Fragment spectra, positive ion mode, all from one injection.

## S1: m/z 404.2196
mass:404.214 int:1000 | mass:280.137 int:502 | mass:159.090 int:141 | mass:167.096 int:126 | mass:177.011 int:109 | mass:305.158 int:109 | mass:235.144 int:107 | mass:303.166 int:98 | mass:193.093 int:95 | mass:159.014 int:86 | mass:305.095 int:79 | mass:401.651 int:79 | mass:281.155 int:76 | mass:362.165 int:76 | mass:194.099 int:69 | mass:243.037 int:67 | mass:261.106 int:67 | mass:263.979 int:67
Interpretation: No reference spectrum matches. No formula scored well. Observed at 176 s.

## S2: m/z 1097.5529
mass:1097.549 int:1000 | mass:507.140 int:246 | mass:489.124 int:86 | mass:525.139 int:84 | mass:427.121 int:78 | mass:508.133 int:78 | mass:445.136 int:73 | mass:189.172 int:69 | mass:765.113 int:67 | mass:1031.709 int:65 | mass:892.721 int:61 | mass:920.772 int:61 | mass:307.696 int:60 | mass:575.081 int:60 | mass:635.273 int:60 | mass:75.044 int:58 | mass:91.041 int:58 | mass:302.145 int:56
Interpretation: Ion formula probably C53H86NaO22+. A better scan would help confirm this. Observed at 233 s.

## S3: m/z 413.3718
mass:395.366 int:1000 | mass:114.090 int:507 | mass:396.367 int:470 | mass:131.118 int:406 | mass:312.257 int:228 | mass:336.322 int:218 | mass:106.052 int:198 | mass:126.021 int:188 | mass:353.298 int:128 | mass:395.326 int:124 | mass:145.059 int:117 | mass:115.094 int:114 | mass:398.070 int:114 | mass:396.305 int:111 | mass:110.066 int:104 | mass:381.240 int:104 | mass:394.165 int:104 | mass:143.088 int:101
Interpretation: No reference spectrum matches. No formula scored well. Low-mass fragments fit 131.118 C6H15N2O+. Observed at 342 s.

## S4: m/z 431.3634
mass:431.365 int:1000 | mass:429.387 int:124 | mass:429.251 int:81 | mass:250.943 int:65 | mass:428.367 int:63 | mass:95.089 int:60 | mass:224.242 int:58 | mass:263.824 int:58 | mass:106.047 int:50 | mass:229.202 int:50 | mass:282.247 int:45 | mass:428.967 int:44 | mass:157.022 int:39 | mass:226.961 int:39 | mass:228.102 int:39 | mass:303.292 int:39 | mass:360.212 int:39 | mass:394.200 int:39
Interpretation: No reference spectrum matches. No formula scored well. Observed at 416 s.

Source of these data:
Sample origin: Homo sapiens
Acquired on: impact
Run details: material: feces; clinical group: healthy; extract: ethanol-water (9:1); method: C18 reverse phase, ESI positive, Maxis Impact HD; time: day 0
Project: Malawi Legume Study
